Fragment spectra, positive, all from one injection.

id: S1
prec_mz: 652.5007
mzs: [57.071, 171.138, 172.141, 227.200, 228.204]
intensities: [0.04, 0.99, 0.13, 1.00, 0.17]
assignment: [null, "C10H19O2+", null, "C14H27O2+", null]
ID: [M+NH4]+ of C34H66O10; a weak lead is CCCCCCCCCCCC(=O)OCCOCCOCCOCCOCCOCCOCCOC(=O)CCCCCCC or something close to it. Likely class: Fatty Acyls. Observed at 18.9 min.
Possible structures for C34H66O10 [M+NH4]+ (probability): CCCCCCCCCCCC(=O)OCCOCCOCCOCCOCCOCCOCCOC(=O)CCCCCCC: 0.51; CCCCCCCCCCCC(=O)OCCOCCOCCOCCOCCOCCOCCOC(=O)C(CC)CCCC: 0.21; none of these: 0.28

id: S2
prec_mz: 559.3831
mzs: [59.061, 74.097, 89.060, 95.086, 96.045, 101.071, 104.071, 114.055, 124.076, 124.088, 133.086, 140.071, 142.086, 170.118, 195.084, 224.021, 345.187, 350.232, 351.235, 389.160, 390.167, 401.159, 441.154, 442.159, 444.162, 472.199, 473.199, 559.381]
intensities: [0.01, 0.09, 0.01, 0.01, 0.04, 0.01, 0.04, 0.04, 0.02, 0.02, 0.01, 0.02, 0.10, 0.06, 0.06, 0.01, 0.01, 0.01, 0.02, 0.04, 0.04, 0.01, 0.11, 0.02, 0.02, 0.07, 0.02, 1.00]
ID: By mass alone: 114.055 C5H8NO2+, 104.071 C4H10NO2+, 101.071 C4H9N2O+, 96.045 C5H6NO+, 95.086 C7H11+, 89.060 C4H9O2+, 74.097 C4H12N+, 59.061 C2H7N2+. Observed at 19.0 min.

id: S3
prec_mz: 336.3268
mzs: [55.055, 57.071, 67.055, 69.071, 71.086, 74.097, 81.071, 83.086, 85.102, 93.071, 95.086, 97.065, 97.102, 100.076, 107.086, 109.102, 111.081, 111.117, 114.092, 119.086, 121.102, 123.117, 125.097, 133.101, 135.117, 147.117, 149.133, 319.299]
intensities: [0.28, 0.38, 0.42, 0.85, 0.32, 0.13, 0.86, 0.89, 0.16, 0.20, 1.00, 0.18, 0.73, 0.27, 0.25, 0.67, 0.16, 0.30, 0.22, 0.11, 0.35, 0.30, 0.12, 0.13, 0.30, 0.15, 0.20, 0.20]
assignment: ["C4H7+", "C4H9+", "C5H7+", "C5H9+", "C5H11+", "C4H12N+", "C6H9+", "C6H11+", "C6H13+", "C7H9+", "C7H11+", "C6H9O+", "C7H13+", "C5H10NO+", "C8H11+", "C8H13+", "C7H11O+", "C8H15+", "C6H12NO+", "C9H11+", "C9H13+", "C9H15+", "C8H13O+", null, "C10H15+", "C11H15+ loss of C11H27NO", "C11H17+ loss of C11H25NO", "C22H39O+ loss of NH3"]
ID: A weak lead: FA 22:2 amide, C22H41NO, [M+H]+. Observed at 19.1 min.

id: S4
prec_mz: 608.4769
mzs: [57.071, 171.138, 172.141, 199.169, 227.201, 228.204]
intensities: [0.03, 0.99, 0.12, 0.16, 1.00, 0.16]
assignment: [null, "C10H19O2+", null, "C12H23O2+", "C14H27O2+", null]
ID: Likely CCCCCCCCCCCC(=O)OCCOCCOCCOCCOCCOCCOC(=O)CCCCCCC or a close isomer (C32H62O9, [M+NH4]+). Observed at 19.2 min.
Possible structures for C32H62O9 [M+NH4]+ (probability): CCCCCCCCCCCC(=O)OCCOCCOCCOCCOCCOCCOC(=O)CCCCCCC: 0.75; CCCCCCCCCCCC(=O)OCCOCCOCCOCCOCCOCCOC(=O)C(CC)CCCC: 0.04; none of these: 0.21

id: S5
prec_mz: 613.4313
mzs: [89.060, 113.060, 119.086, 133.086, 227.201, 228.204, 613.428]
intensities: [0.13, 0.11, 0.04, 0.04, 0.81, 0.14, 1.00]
assignment: [null, "C6H9O2+", "C9H11+", null, "C14H27O2+", null, "precursor"]
ID: [M+Na]+ of C32H62O9; a weak lead is CCCCCCCCCCCC(=O)OCCOCCOCCOCCOCCOCCOC(=O)CCCCCCC or something close to it. This ion alone may not settle the call. Observed at 19.1 min.

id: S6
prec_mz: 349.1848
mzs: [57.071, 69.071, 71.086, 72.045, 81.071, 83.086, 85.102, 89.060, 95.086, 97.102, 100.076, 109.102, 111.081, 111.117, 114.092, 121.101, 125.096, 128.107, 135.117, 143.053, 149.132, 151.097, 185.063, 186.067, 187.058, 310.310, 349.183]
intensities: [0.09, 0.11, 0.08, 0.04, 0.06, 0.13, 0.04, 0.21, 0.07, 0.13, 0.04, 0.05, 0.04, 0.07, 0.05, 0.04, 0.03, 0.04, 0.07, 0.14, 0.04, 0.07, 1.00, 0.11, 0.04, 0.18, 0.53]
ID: By mass alone: 135.117 C10H15+, 114.092 C6H12NO+, 111.117 C8H15+, 97.102 C7H13+, 95.086 C7H11+, 89.060 C4H9O2+, 83.086 C6H11+, 81.071 C6H9+, 71.086 C5H11+, 69.071 C5H9+, 57.071 C4H9+. Observed at 19.2 min.

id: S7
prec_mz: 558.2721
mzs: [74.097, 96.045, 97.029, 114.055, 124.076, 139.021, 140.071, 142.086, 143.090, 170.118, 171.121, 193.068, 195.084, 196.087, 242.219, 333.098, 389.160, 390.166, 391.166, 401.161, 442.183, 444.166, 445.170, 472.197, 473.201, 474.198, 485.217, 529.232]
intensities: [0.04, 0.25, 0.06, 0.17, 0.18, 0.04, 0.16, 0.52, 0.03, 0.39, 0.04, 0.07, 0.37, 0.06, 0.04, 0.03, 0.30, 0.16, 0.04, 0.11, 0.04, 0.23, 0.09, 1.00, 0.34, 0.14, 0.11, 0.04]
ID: By mass alone: 114.055 C5H8NO2+, 97.029 C5H5O2+, 96.045 C5H6NO+. Observed at 19.0 min.

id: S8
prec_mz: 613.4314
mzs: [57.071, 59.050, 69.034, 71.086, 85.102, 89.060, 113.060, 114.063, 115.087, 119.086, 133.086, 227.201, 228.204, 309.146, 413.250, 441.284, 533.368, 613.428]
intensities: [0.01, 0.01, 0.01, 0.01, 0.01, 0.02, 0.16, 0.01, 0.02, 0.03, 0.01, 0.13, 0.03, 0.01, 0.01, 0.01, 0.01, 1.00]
assignment: ["C4H9+", "C3H7O+", "C4H5O+", "C5H11+", null, null, "C6H9O2+", null, null, "C9H11+", null, "C14H27O2+", null, null, null, "C22H42NaO7+ loss of C10H20O2", null, "precursor"]
ID: [M+Na]+ of C32H62O9; a weak lead is CCCCCCCCCCCC(=O)OCCOCCOCCOCCOCCOCCOC(=O)CCCCCCC or something close to it. This ion alone may not settle the call. Observed at 19.1 min.

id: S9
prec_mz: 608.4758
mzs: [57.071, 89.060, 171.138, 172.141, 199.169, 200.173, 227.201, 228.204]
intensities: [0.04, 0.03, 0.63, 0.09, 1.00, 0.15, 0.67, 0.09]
assignment: [null, null, "C10H19O2+", null, "C12H23O2+", null, "C14H27O2+", null]
ID: [M+NH4]+ of C32H62O9; a weak lead is CCCCCCCCCCCC(=O)OCCOCCOCCOCCOCCOCCOC(=O)CCCCCCC or something close to it. Observed at 19.1 min.
Possible structures for C32H62O9 [M+NH4]+ (probability): CCCCCCCCCCCC(=O)OCCOCCOCCOCCOCCOCCOC(=O)CCCCCCC: 0.63; CCCCCCCCCCCC(=O)OCCOCCOCCOCCOCCOCCOC(=O)C(CC)CCCC: 0.09; none of these: 0.28

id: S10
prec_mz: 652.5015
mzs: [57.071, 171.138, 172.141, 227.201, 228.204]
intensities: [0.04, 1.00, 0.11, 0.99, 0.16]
assignment: [null, "C10H19O2+", null, "C14H27O2+", null]
ID: [M+NH4]+ of C34H66O10; a weak lead is CCCCCCCCCCCC(=O)OCCOCCOCCOCCOCCOCCOCCOC(=O)CCCCCCC or something close to it. Observed at 19.1 min.
Possible structures for C34H66O10 [M+NH4]+ (probability): CCCCCCCCCCCC(=O)OCCOCCOCCOCCOCCOCCOCCOC(=O)CCCCCCC: 0.52; CCCCCCCCCCCC(=O)OCCOCCOCCOCCOCCOCCOCCOC(=O)C(CC)CCCC: 0.21; none of these: 0.27

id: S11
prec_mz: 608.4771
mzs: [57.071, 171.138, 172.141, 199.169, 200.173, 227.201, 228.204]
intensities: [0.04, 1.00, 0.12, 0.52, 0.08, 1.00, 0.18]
assignment: ["C4H9+", "C10H19O2+", null, "C12H23O2+", null, "C14H27O2+", null]
ID: [M+NH4]+ of C32H62O9; a weak lead is CCCCCCCCCCCC(=O)OCCOCCOCCOCCOCCOCCOC(=O)CCCCCCC or something close to it. Observed at 19.2 min.
Possible structures for C32H62O9 [M+NH4]+ (probability): CCCCCCCCCCCC(=O)OCCOCCOCCOCCOCCOCCOC(=O)CCCCCCC: 0.65; CCCCCCCCCCCC(=O)OCCOCCOCCOCCOCCOCCOC(=O)C(CC)CCCC: 0.09; none of these: 0.26

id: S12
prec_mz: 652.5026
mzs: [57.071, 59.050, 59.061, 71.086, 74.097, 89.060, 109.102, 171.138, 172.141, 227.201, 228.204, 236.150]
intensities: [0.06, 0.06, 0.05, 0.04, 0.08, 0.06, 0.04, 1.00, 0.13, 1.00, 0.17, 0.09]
assignment: ["C4H9+", "C3H7O+", null, null, null, null, null, "C10H19O2+", null, "C14H27O2+", null, "C10H22NO5+"]
ID: [M+NH4]+ of C34H66O10; a weak lead is CCCCCCCCCCCC(=O)OCCOCCOCCOCCOCCOCCOCCOC(=O)CCCCCCC or something close to it. Likely class: Fatty Acyls. Observed at 19.1 min.
Possible structures for C34H66O10 [M+NH4]+ (probability): CCCCCCCCCCCC(=O)OCCOCCOCCOCCOCCOCCOCCOC(=O)CCCCCCC: 0.51; CCCCCCCCCCCC(=O)OCCOCCOCCOCCOCCOCCOCCOC(=O)C(CC)CCCC: 0.21; none of these: 0.28

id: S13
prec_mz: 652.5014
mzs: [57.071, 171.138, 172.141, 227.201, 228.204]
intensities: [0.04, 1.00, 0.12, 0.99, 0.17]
assignment: ["C4H9+", "C10H19O2+", null, "C14H27O2+", null]
ID: [M+NH4]+ of C34H66O10; a weak lead is CCCCCCCCCCCC(=O)OCCOCCOCCOCCOCCOCCOCCOC(=O)CCCCCCC or something close to it. Observed at 19.0 min.
Possible structures for C34H66O10 [M+NH4]+ (probability): CCCCCCCCCCCC(=O)OCCOCCOCCOCCOCCOCCOCCOC(=O)CCCCCCC: 0.51; CCCCCCCCCCCC(=O)OCCOCCOCCOCCOCCOCCOCCOC(=O)C(CC)CCCC: 0.21; none of these: 0.28

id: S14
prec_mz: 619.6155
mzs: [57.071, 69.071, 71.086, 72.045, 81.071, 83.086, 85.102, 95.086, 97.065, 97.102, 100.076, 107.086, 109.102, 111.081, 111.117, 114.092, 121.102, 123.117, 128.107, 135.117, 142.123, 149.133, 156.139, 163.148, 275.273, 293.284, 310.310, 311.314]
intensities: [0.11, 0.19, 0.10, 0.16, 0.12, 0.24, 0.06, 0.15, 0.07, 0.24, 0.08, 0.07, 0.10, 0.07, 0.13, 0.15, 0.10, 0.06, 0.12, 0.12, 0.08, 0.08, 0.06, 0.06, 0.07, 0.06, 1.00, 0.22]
assignment: ["C4H9+", "C5H9+", "C5H11+", "C3H6NO+", "C6H9+", "C6H11+", "C6H13+", "C7H11+", "C6H9O+", "C7H13+", "C5H10NO+", "C8H11+", "C8H13+", "C7H11O+", "C8H15+", "C6H12NO+", "C9H13+", "C9H15+", "C7H14NO+", "C10H15+", "C8H16NO+", "C11H17+", "C9H18NO+", "C12H19+", "C20H35+", "C20H37O+", "C20H40NO+", null]
ID: Best ion formula, uncertain: C40H79N2O2+. Observed at 19.0 min.

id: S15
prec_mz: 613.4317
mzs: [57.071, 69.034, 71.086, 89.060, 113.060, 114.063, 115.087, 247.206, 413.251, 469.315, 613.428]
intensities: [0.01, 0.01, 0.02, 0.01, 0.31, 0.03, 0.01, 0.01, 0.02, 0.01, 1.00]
assignment: [null, "C4H5O+", "C5H11+", null, "C6H9O2+", null, null, null, "C20H38NaO7+", "C24H46NaO7+ loss of C8H16O2", "precursor"]
ID: [M+Na]+ of C32H62O9; a weak lead is CCCCCCCCCCCC(=O)OCCOCCOCCOCCOCCOCCOC(=O)CCCCCCC or something close to it. This ion alone may not settle the call. Observed at 19.2 min.

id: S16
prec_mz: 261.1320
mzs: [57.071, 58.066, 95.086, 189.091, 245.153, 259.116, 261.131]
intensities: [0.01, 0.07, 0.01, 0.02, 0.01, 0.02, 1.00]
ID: By mass alone: 95.086 C7H11+, 58.066 C3H8N+, 57.071 C4H9+. Observed at 19.2 min.

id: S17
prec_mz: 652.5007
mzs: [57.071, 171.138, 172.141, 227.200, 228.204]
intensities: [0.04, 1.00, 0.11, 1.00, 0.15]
assignment: [null, "C10H19O2+", null, "C14H27O2+", null]
ID: [M+NH4]+ of C34H66O10; a weak lead is CCCCCCCCCCCC(=O)OCCOCCOCCOCCOCCOCCOCCOC(=O)CCCCCCC or something close to it. Likely class: Fatty Acyls. Observed at 19.0 min.
Possible structures for C34H66O10 [M+NH4]+ (probability): CCCCCCCCCCCC(=O)OCCOCCOCCOCCOCCOCCOCCOC(=O)CCCCCCC: 0.51; CCCCCCCCCCCC(=O)OCCOCCOCCOCCOCCOCCOCCOC(=O)C(CC)CCCC: 0.21; none of these: 0.28

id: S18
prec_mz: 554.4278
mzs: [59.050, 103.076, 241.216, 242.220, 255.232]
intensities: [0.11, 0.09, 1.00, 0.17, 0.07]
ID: Ranked ion formulas (unconfirmed): C28H60NO9+, score 0.72. Under C28H60NO9+: main product ions: 255.232 C16H31O2+, 241.216 C15H29O2+, 103.076 C5H11O2+, 59.050 C3H7O+. Observed at 19.0 min.

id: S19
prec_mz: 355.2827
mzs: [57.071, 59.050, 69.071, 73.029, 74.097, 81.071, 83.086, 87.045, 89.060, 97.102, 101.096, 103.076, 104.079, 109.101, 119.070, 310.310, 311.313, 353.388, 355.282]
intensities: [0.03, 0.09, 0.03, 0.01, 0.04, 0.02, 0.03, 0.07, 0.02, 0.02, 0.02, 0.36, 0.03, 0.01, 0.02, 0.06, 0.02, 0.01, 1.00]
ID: By mass alone: 119.070 C5H11O3+, 103.076 C5H11O2+, 97.102 C7H13+, 89.060 C4H9O2+, 87.045 C4H7O2+, 83.086 C6H11+, 81.071 C6H9+, 74.097 C4H12N+, 69.071 C5H9+, 59.050 C3H7O+, 57.071 C4H9+. Observed at 19.1 min.

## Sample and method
Sample origin: Theonella swinhoei
MS platform: Q Exactive
Strain: yellow chemotype
Dataset: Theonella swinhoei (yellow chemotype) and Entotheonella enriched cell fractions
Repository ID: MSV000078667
